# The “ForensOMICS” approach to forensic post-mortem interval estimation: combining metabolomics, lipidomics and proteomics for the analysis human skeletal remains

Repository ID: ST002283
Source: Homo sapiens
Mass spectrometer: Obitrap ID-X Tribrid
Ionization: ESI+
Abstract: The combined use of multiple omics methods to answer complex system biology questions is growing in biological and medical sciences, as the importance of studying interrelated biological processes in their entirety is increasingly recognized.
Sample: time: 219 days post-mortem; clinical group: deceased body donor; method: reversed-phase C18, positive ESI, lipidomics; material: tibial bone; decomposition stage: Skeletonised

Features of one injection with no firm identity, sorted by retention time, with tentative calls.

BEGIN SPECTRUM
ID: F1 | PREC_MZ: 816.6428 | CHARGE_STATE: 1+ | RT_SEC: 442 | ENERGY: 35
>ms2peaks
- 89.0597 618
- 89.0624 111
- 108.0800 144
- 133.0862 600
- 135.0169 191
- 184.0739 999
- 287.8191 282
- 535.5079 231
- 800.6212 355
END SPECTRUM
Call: Fragments with one fitting formula: 89.0597 C4H9O2+. Commonly read as 89.0597 (polyethylene glycol unit), though other structures fit. No confident formula. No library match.

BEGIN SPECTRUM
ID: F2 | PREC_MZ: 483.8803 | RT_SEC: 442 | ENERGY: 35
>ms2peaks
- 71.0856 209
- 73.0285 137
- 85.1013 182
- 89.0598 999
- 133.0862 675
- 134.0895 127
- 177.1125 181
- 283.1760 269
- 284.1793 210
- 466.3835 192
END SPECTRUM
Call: Fragments with one fitting formula: 89.0598 C4H9O2+, 85.1013 C6H13+, 73.0285 C3H5O2+, 71.0856 C5H11+. Commonly read as 89.0598 (polyethylene glycol unit), though other structures fit. No confident formula. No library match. The spectrum may be mixed.

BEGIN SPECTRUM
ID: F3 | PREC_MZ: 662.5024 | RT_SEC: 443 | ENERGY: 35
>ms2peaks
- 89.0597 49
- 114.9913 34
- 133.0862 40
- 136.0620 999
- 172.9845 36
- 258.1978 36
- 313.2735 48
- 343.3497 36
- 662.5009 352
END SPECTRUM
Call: Tentative composition C40H64N5O3+. (p = 0.83)

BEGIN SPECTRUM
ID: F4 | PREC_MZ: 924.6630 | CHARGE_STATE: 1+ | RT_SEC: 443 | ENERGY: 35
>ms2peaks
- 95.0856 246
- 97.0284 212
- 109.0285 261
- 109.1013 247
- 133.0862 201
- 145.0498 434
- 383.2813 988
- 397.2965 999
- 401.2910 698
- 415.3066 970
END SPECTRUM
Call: Tentative composition C48H94NO15+. (p = 0.73) The spectrum may be mixed.

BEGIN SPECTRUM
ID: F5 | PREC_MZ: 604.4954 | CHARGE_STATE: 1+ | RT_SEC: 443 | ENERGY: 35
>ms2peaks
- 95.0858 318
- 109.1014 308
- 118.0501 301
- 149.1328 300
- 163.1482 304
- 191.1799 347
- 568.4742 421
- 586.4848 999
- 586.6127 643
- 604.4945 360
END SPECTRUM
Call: Losses from the precursor: H2O to 586.4848, 2 H2O to 568.4742. Tentative composition C37H66NO5+. (p = 0.55)

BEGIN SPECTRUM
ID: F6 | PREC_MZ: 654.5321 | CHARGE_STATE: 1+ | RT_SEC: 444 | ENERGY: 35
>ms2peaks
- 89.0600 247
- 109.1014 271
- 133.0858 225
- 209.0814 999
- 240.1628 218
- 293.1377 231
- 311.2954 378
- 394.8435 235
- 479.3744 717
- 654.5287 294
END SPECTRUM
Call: Peaks explained: 479.3744 C29H51O5+, 209.0814 C11H13O4+. Tentative composition C38H72NO7+. (p = 0.50)

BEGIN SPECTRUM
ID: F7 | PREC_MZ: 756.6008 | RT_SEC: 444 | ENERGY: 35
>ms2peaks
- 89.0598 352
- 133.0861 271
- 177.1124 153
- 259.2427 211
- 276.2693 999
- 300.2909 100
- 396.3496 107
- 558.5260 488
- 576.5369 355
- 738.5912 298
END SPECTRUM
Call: Losses from the precursor: C6H12O6 to 576.5369. C43H82NO9+; most likely C43H81NO9 as [M+H]+. No structure assigned. Class: Sphingolipids. (p = 0.97) The spectrum may be mixed.

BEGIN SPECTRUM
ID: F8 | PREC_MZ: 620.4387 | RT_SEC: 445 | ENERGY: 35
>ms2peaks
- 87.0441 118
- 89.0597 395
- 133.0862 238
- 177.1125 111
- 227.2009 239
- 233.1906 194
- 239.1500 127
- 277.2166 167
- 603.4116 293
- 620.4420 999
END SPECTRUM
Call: Losses from the precursor: NH3 to 603.4116. Fragments with one fitting formula: 89.0597 C4H9O2+, 87.0441 C4H7O2+. Commonly read as 89.0597 (polyethylene glycol unit), though other structures fit. No confident formula. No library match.

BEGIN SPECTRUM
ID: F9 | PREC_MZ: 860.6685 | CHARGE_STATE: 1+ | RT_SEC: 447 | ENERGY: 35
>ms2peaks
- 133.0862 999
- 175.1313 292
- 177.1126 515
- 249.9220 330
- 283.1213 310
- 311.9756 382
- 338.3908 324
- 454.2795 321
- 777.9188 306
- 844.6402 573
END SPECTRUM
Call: No confident formula. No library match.

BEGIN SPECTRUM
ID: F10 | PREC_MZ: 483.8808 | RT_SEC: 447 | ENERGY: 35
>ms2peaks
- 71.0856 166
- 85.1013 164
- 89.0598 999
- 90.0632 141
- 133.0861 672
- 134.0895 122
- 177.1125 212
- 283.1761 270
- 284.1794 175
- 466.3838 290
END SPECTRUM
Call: Fragments with one fitting formula: 89.0598 C4H9O2+, 85.1013 C6H13+, 71.0856 C5H11+. Commonly read as 89.0598 (polyethylene glycol unit), though other structures fit. No confident formula. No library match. The spectrum may be mixed.

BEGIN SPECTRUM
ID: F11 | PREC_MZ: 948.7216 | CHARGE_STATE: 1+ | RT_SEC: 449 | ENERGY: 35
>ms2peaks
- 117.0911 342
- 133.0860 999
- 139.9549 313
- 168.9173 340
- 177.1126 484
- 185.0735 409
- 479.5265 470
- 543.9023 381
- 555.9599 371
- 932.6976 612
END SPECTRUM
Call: Fragments with one fitting formula: 117.0911 C6H13O2+. No confident formula. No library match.

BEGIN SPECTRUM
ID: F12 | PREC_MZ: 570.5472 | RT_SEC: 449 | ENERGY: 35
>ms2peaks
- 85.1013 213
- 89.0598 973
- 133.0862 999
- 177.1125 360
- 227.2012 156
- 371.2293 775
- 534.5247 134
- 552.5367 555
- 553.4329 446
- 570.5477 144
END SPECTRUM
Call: Losses from the precursor: H2O to 552.5367. Peaks explained: 552.5367 C35H70NO3+, 227.2012 C14H27O2+, 85.1013 C6H13+. A weak lead: Cer 35:0;O3, C35H71NO4, [M+H]+. (p = 0.68) The spectrum may be mixed.

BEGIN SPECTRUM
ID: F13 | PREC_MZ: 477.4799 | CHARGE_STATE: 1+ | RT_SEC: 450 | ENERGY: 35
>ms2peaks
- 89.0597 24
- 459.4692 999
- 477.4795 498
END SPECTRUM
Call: Losses from the precursor: H2O to 459.4692. Formula candidates: C31H61N2O+ 0.90. The first would be C31H60N2O as [M+H]+. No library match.

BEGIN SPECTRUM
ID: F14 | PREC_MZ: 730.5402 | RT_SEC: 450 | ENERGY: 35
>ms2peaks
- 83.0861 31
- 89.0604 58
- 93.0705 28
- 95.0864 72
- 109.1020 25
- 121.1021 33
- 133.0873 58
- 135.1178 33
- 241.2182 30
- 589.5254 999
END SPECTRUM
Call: Tentative composition C40H77NO8P+.

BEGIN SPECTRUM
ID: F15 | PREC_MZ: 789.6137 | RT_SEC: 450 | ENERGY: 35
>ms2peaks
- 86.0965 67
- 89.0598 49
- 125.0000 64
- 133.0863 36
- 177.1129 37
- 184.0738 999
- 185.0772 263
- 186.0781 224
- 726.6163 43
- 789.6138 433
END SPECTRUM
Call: Tentative composition C43H86N2O8P+. Another ion of the same compound would help confirm this. (p = 0.64)

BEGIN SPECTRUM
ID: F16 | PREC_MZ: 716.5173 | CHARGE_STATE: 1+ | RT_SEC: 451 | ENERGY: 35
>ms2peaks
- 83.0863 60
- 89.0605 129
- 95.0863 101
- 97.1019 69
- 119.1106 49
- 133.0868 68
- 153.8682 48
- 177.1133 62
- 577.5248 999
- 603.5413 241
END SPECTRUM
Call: Tentative composition C35H74NO13+. The call may need more than this one scan.

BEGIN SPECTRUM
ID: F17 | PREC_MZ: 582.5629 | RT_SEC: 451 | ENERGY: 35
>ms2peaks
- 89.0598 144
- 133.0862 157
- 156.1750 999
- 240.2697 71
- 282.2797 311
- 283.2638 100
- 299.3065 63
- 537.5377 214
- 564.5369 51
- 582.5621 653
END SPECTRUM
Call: Fragments with one fitting formula: 156.1750 C10H22N+, 89.0598 C4H9O2+. No confident formula. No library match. The spectrum may be mixed.

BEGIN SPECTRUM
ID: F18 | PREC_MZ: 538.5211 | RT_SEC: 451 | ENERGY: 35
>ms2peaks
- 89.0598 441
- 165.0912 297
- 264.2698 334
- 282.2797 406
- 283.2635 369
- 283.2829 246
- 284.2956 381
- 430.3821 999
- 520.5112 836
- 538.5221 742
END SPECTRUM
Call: Losses from the precursor: H2O to 520.5112. Main product ions: 520.5112 C34H66NO2+, 282.2797 C18H36NO+. Tentative composition C34H68NO3+. (p = 0.76) The spectrum may be mixed.

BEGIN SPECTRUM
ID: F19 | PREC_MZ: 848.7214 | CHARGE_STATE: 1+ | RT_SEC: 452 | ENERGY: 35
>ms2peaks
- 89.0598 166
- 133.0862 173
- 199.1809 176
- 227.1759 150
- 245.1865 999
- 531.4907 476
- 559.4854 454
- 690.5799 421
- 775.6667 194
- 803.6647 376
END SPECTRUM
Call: Fragments with one fitting formula: 89.0598 C4H9O2+. Commonly read as 89.0598 (polyethylene glycol unit), though other structures fit. No confident formula. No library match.

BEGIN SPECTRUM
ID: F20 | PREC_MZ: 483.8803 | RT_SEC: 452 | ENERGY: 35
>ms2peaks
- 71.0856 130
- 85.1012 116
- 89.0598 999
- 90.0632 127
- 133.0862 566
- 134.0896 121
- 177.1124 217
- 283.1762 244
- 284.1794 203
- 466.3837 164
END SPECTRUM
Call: Fragments with one fitting formula: 89.0598 C4H9O2+, 85.1012 C6H13+, 71.0856 C5H11+. Commonly read as 89.0598 (polyethylene glycol unit), though other structures fit. No confident formula. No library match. The spectrum may be mixed.

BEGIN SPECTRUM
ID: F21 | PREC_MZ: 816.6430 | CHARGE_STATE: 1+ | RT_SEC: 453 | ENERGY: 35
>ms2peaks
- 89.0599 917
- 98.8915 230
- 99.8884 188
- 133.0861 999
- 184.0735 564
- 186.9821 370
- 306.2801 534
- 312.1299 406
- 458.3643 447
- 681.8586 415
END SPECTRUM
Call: Fragments with one fitting formula: 89.0599 C4H9O2+. Commonly read as 89.0599 (polyethylene glycol unit), though other structures fit. No confident formula. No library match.

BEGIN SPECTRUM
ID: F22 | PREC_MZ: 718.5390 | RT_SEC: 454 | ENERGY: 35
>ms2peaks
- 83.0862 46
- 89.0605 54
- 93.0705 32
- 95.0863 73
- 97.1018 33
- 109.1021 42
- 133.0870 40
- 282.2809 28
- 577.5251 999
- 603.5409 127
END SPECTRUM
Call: Composition C39H77NO8P+; not identified further. A better scan would help confirm this.

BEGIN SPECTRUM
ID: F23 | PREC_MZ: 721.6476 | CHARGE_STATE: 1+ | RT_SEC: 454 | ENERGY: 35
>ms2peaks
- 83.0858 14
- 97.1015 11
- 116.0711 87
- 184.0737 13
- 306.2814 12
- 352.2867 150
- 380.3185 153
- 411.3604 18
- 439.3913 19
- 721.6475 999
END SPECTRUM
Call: Formula candidates: C44H85N2O5+ 0.65. If C44H85N2O5+: peaks explained: 439.3913 C26H51N2O3+, 116.0711 C5H10NO2+, 97.1015 C7H13+, 83.0858 C6H11+. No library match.

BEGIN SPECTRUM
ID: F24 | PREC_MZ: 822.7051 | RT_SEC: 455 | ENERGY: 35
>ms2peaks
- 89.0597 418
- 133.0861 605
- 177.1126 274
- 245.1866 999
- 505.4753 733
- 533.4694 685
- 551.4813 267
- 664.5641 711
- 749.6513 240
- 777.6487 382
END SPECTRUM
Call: Fragments with one fitting formula: 89.0597 C4H9O2+. Commonly read as 89.0597 (polyethylene glycol unit), though other structures fit. No confident formula. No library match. The spectrum may be mixed.

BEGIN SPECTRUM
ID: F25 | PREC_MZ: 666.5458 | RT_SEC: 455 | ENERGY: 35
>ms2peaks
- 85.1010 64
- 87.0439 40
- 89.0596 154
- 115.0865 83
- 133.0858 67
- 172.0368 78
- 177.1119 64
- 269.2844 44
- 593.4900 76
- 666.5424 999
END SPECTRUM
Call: Fragments with one fitting formula: 115.0865 C5H11N2O+, 89.0596 C4H9O2+, 87.0439 C4H7O2+, 85.1010 C6H13+. Commonly read as 89.0596 (polyethylene glycol unit), though other structures fit. No confident formula. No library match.

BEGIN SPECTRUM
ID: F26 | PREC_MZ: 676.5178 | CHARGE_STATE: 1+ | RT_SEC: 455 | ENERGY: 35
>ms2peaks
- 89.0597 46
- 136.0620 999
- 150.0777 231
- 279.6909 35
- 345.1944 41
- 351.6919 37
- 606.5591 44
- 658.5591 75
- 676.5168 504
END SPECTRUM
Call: Fragments with one fitting formula: 150.0777 C6H8N5+, 136.0620 C5H6N5+. Commonly read as 136.0620 (protonated adenine), though other structures fit. No confident formula. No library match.

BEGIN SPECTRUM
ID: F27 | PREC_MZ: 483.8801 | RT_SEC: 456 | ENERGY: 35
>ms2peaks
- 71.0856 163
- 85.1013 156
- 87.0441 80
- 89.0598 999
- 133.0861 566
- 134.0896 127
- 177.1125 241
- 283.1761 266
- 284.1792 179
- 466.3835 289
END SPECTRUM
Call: Fragments with one fitting formula: 89.0598 C4H9O2+, 87.0441 C4H7O2+, 85.1013 C6H13+, 71.0856 C5H11+. Commonly read as 89.0598 (polyethylene glycol unit), though other structures fit. No confident formula. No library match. The spectrum may be mixed.

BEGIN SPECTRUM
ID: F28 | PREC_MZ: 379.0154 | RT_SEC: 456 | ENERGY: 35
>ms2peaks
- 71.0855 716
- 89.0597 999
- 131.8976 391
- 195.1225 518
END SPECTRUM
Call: Reads as inorganic or metal-containing ion. A better scan would help confirm this. (p = 0.78)

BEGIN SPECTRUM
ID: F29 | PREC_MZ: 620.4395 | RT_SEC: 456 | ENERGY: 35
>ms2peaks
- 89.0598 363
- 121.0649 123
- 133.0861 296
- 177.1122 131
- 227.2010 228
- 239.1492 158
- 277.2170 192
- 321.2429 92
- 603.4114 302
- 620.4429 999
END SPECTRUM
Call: Losses from the precursor: NH3 to 603.4114. Fragments with one fitting formula: 121.0649 C8H9O+, 89.0598 C4H9O2+. Commonly read as 89.0598 (polyethylene glycol unit), though other structures fit. No confident formula. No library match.

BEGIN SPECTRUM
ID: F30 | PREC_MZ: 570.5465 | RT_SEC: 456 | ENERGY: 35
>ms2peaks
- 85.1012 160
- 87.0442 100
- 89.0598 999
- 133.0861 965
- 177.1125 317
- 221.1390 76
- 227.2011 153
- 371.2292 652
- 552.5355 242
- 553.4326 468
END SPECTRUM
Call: A weak lead: Cer 35:0;O3, C35H71NO4, [M+H]+. (p = 0.68) The spectrum may be mixed.
